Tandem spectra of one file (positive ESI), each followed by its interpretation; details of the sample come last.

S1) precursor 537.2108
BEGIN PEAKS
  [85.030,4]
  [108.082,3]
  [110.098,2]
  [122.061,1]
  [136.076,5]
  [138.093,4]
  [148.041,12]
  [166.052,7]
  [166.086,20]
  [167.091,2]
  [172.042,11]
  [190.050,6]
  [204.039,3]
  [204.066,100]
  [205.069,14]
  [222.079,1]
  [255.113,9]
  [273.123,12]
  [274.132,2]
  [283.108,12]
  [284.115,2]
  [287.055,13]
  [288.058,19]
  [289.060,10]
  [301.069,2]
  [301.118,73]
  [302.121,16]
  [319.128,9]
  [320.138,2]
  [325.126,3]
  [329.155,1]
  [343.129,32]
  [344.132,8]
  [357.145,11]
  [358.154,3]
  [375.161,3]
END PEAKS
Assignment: Ion formula probably C25H33N2O11+. Confidence 0.70. It comes off at 140 s.
Fragment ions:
  357.145 C19H21N2O5+
  343.129 C18H19N2O5+
  319.128 C16H19N2O5+
  301.118 C16H17N2O4+
  289.060 C17H9N2O3+
  287.055 C15H11O6+
  283.108 C16H15N2O3+
  273.123 C15H17N2O3+
  255.113 C15H15N2O2+
  204.066 C11H10NO3+
  190.050 C10H8NO3+
  166.086 C9H12NO2+
  136.076 C8H10NO+

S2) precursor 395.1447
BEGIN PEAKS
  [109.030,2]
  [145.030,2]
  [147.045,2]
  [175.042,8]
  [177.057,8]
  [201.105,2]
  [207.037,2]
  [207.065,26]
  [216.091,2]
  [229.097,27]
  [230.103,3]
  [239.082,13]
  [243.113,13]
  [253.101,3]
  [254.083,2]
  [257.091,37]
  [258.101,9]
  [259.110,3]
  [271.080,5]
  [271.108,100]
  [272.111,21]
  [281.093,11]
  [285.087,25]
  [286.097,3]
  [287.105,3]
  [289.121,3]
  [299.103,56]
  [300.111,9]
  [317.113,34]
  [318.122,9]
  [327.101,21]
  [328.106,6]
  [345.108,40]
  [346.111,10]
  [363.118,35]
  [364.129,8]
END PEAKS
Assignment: Ion C18H23N2O8+, likely [M+H]+ of C18H22N2O8; structure open. Confidence 0.77. It comes off at 139 s.
Fragment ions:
  363.118 C17H19N2O7+
  345.108 C17H17N2O6+
  317.113 C16H17N2O5+
  299.103 C16H15N2O4+
  285.087 C15H13N2O4+
  281.093 C16H13N2O3+
  271.108 C15H15N2O3+
  243.113 C14H15N2O2+
  229.097 C13H13N2O2+
  207.065 C11H11O4+

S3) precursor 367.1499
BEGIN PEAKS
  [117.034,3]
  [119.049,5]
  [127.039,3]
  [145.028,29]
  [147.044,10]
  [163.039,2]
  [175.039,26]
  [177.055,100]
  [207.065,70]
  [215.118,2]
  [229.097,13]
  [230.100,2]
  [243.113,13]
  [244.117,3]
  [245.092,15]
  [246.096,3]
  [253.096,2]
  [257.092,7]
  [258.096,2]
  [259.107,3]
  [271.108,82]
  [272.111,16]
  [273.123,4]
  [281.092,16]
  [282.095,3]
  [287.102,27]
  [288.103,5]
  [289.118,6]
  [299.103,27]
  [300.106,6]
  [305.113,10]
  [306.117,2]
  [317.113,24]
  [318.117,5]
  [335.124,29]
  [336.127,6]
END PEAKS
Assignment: Ion C17H23N2O7+, likely [M+H]+ of C17H22N2O7; structure open. Confidence 0.78. It comes off at 115 s.
Fragment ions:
  335.124 C16H19N2O6+
  317.113 C16H17N2O5+
  305.113 C15H17N2O5+
  299.103 C16H15N2O4+
  287.102 C15H15N2O4+
  281.092 C16H13N2O3+
  271.108 C15H15N2O3+
  257.092 C14H13N2O3+
  245.092 C13H13N2O3+
  243.113 C14H15N2O2+
  229.097 C13H13N2O2+
  207.065 C11H11O4+
  177.055 C10H9O3+
  175.039 C10H7O3+
  147.044 C9H7O2+
  145.028 C9H5O2+
  119.049 C8H7O+

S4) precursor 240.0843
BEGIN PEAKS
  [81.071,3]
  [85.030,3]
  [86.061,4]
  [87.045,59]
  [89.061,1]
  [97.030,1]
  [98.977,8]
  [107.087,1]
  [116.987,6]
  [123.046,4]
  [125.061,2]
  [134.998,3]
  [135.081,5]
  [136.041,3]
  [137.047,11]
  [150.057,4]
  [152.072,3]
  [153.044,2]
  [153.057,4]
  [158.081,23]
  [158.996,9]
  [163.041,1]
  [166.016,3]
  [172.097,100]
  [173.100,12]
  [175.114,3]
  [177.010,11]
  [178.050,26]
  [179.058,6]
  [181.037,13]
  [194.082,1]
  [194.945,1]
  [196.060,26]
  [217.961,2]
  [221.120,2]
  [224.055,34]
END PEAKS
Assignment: Ion C9H15NNaO5+, likely [M+Na]+ of C9H15NO5; structure open. This ion alone may not settle the call. Confidence 0.75. It comes off at 114 s.
Fragment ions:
  172.097 C8H14NO3+
  158.081 C7H12NO3+
  137.047 C7H7NO2+•
  87.045 C4H7O2+

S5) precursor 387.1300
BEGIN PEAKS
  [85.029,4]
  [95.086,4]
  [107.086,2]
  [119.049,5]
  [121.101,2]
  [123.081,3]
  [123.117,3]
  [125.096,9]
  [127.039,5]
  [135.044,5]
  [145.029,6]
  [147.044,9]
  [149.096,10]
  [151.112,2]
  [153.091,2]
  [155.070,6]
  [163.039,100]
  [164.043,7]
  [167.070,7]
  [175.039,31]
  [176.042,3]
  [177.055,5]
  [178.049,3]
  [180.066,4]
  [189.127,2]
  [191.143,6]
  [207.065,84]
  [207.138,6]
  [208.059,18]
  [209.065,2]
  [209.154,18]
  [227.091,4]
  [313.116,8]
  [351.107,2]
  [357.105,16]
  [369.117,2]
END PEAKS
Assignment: Ion C17H23O10+, likely [M+H]+ of C17H22O10; structure open. Confidence 0.85. It comes off at 114 s.
Fragment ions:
  227.091 C11H15O5+
  209.154 C13H21O2+
  207.138 C13H19O2+
  207.065 C11H11O4+
  191.143 C13H19O+
  177.055 C10H9O3+
  175.039 C10H7O3+
  167.070 C9H11O3+
  163.039 C9H7O3+
  155.070 C8H11O3+
  149.096 C10H13O+
  147.044 C9H7O2+
  145.029 C9H5O2+
  135.044 C8H7O2+
  127.039 C6H7O3+
  125.096 C8H13O+
  119.049 C8H7O+
  95.086 C7H11+
  85.029 C4H5O2+

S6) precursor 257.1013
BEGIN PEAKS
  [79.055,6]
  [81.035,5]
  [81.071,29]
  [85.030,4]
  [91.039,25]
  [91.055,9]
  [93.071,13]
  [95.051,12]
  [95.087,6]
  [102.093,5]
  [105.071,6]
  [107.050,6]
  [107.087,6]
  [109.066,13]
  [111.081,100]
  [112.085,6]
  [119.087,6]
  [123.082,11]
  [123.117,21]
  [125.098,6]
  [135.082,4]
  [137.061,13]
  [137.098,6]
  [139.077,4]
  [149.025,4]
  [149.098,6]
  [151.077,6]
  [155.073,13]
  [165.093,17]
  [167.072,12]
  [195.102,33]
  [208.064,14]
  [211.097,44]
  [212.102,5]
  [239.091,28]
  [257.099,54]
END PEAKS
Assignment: Mass differences fit H2O to 239.091, CH2O2 to 211.097. Formula candidates: C12H17O6+ 0.69. If right, neutral C12H16O6, [M+H]+. Under C12H17O6+: peaks explained: 211.097 C11H15O4+, 195.102 C11H15O3+, 151.077 C9H11O2+, 123.117 C9H15+, 119.087 C9H11+, 111.081 C7H11O+, 107.050 C7H7O+, 105.071 C8H9+, 95.087 C7H11+, 91.055 C7H7+, 91.039 C3H7O3+, 85.030 C4H5O2+, 79.055 C6H7+. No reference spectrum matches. It comes off at 130 s.

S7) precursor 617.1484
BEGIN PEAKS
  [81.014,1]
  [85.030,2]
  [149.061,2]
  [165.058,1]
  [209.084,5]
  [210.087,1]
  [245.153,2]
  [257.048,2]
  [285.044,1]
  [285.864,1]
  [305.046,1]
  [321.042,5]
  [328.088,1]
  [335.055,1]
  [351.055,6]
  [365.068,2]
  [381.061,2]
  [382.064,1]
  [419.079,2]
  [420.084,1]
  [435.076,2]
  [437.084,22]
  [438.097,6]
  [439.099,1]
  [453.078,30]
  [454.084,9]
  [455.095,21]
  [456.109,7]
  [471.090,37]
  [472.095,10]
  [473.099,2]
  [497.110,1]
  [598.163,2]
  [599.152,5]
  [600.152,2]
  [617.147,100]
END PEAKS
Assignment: [M+Na]+ of C27H30O15; probably 2''-O-rhamnosylisoorietin, CC1OC(OC2C(c3c(O)cc4oc(-c5ccc(O)c(O)c5)cc(=O)c4c3O)OC(CO)C(O)C2O)C(O)C(O)C1O or a near isomer. Confidence 0.89. It comes off at 135 s.
Fragment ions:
  617.147 C27H30NaO15+ (precursor)
  471.090 C21H20NaO11+
  455.095 C21H20NaO10+
  437.084 C21H18NaO9+
  435.076 C14H20NaO14+
  419.079 C14H20NaO13+
  381.061 C20H13O8+
  365.068 C20H13O7+
  351.055 C10H16NaO12+
  321.042 C9H14NaO11+
  245.153 C16H21O2+

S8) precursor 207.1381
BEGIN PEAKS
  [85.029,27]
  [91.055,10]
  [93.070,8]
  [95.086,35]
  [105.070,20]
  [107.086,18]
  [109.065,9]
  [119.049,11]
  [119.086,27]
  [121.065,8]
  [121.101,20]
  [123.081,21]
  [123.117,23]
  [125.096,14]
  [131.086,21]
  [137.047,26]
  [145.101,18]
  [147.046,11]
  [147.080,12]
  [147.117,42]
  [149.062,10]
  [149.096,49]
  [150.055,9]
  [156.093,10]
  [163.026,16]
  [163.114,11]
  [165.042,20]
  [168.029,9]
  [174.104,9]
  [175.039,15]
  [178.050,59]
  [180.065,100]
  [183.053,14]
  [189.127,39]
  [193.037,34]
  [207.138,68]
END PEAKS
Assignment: Ion C13H19O2+, likely [M+H]+ of C13H18O2; structure open. Confidence 0.82. It comes off at 123 s.
Fragment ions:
  207.138 C13H19O2+ (precursor)
  189.127 C13H17O+
  156.093 C12H12+•
  149.096 C10H13O+
  147.117 C11H15+
  147.080 C10H11O+
  145.101 C11H13+
  131.086 C10H11+
  125.096 C8H13O+
  123.117 C9H15+
  123.081 C8H11O+
  121.065 C8H9O+
  119.086 C9H11+
  119.049 C8H7O+
  109.065 C7H9O+
  107.086 C8H11+
  105.070 C8H9+
  95.086 C7H11+
  93.070 C7H9+
  91.055 C7H7+
  85.029 C4H5O2+

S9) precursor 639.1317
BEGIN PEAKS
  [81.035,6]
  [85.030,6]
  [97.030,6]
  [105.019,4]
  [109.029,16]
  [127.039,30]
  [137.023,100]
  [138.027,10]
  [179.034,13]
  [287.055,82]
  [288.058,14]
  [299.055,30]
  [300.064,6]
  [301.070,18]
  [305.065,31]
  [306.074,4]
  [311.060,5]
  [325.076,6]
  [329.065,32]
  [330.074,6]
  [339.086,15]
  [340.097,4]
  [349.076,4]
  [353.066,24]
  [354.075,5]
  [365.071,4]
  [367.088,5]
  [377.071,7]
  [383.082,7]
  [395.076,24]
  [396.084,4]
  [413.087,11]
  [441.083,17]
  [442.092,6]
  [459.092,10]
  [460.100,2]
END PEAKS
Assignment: Ion formula probably C29H28NaO15+. Confidence 0.56. It comes off at 140 s.
Structure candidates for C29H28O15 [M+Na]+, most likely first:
  CC(=O)OCC1OC(Oc2cc(O)c3c(=O)cc(-c4ccc(O)c(O)c4)oc3c2)C(OC(C)=O)C(OC(C)=O)C1OC(C)=O: 20%
  something else: 80%
Fragment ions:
  441.083 C22H17O10+
  367.088 C13H19O12+
  353.066 C19H13O7+
  311.060 C8H16NaO11+
  287.055 C15H11O6+
  179.034 C9H7O4+
  137.023 C7H5O3+
  127.039 C6H7O3+
  109.029 C6H5O2+

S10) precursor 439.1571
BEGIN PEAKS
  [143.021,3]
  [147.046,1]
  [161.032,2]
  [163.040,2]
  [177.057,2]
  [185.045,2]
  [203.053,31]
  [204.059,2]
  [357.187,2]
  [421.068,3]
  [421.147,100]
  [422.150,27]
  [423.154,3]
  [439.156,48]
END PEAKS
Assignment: Ion formula probably C19H28NaO10+. Confidence 0.65. It comes off at 125 s.
Fragment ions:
  439.156 C19H28NaO10+ (precursor)
  421.147 C19H26NaO9+
  203.053 C6H12NaO6+

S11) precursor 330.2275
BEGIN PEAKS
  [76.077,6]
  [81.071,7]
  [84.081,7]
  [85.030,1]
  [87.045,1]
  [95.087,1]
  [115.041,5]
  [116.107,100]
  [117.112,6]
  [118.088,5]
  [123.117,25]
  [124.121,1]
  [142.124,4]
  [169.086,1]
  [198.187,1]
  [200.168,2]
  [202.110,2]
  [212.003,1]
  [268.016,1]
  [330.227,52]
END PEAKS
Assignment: Formula candidates: C17H32NO5+ 0.56. If right, neutral C17H31NO5, [M+H]+. Under C17H32NO5+: assigned ions: 123.117 C9H15+, 116.107 C6H14NO+, 84.081 C5H10N+, 81.071 C6H9+. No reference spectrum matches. It comes off at 130 s.

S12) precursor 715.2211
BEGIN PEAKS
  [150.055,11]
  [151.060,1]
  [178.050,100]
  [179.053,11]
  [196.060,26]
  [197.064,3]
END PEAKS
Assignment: Ion formula probably C30H39N2O18+. Confidence 0.84. It comes off at 119 s.
Structure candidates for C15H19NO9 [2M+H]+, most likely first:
  HMBOA + O-Hex, COc1ccc2c(c1)OC(OC1OC(CO)C(O)C(O)C1O)C(=O)N2: 30%
  COc1ccc2c(c1)OC(C1OC(CO)C(O)C(O)C1O)C(=O)N2O: 3%
  CON1C(=O)C(OC2OC(CO)C(O)C(O)C2O)Oc2ccccc21: 3%
  something else: 64%
Fragment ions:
  196.060 C9H10NO4+
  178.050 C9H8NO3+
  150.055 C8H8NO2+

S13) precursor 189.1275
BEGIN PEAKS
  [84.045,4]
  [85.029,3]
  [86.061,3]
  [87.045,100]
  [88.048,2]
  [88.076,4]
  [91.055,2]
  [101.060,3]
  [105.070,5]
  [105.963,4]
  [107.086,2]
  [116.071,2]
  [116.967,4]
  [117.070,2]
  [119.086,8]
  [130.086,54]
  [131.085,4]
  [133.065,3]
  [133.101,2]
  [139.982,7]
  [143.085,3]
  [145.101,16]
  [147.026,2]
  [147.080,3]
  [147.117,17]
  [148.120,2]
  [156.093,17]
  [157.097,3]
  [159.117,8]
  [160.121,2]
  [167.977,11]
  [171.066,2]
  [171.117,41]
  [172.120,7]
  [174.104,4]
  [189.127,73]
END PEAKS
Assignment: Ion formula C13H17O+; adduct and structure open. This scan alone may not settle the call. Much of the strong signal is not assigned to this ion. It comes off at 123 s.

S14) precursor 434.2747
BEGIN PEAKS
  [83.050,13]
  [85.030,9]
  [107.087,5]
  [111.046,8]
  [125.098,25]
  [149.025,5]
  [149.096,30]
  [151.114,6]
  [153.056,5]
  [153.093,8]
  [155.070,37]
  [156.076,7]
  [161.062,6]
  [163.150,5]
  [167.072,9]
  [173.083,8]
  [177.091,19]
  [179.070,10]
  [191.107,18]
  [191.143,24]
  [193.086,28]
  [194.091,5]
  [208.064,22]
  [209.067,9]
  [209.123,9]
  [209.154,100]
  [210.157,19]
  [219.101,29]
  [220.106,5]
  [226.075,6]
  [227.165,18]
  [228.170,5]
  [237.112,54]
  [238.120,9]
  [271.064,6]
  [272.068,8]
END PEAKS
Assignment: Ion C21H40NO8+, likely [M+NH4]+ of C21H36O8; structure open. Confidence 0.74. It comes off at 120 s.
Fragment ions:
  237.112 C13H17O4+
  227.165 C13H23O3+
  219.101 C13H15O3+
  209.154 C13H21O2+
  193.086 C11H13O3+
  191.143 C13H19O+
  191.107 C12H15O2+
  179.070 C10H11O3+
  177.091 C11H13O2+
  163.150 C12H19+
  155.070 C8H11O3+
  153.056 C8H9O3+
  149.096 C10H13O+
  149.025 C8H5O3+
  107.087 C8H11+
  83.050 C5H7O+

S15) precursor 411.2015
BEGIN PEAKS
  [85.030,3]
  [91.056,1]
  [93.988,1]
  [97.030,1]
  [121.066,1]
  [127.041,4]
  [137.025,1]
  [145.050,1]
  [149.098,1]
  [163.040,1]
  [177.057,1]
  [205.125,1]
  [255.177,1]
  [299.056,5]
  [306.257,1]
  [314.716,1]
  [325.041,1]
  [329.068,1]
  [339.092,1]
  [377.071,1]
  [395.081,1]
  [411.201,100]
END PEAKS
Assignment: Ion formula probably C21H31O8+. It comes off at 137 s.

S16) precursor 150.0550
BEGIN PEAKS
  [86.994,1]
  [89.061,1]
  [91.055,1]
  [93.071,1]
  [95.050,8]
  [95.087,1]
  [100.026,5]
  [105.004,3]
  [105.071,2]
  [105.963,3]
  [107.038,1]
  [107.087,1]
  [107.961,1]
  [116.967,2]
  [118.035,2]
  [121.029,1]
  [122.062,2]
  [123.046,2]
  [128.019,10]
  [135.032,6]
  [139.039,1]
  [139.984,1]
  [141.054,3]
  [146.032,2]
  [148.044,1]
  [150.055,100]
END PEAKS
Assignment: Ion formula probably C8H8NO2+. This scan alone may not settle the call. It comes off at 122 s.

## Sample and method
Organism or sample type: Zea mays
Acquired on: Q-Exactive
Method: Q-Exactive LC-MS/MS
Health: healthy
Title: 3D-Maize I
